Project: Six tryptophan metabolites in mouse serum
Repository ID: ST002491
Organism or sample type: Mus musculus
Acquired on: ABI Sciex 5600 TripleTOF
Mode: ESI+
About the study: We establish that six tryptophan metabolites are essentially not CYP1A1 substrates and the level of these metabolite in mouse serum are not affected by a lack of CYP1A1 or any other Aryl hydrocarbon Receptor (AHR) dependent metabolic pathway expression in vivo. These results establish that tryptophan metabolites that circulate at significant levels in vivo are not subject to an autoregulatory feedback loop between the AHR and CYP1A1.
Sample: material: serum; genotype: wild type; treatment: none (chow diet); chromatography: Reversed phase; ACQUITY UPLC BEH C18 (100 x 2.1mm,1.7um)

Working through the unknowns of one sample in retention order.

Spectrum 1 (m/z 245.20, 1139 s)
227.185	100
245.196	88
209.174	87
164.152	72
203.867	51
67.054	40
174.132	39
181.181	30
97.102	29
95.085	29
Likely inorganic or metal-containing ion. This scan alone may not settle the call.

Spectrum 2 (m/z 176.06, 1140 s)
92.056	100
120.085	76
Likely inorganic or metal-containing ion. This scan alone may not settle the call.

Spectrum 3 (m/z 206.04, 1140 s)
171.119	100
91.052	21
Likely inorganic or metal-containing ion. This scan alone may not settle the call.

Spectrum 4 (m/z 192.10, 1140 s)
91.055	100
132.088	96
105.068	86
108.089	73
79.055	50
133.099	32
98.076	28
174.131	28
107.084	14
Likely inorganic or metal-containing ion. This scan alone may not settle the call.

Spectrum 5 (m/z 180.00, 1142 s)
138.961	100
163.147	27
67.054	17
Likely inorganic or metal-containing ion. This scan alone may not settle the call.

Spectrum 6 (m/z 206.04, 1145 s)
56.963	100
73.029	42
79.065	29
Likely inorganic or metal-containing ion. This scan alone may not settle the call.

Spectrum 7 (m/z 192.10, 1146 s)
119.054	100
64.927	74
Likely inorganic or metal-containing ion. This scan alone may not settle the call.

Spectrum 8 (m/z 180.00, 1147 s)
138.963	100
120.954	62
Likely inorganic or metal-containing ion. This scan alone may not settle the call.
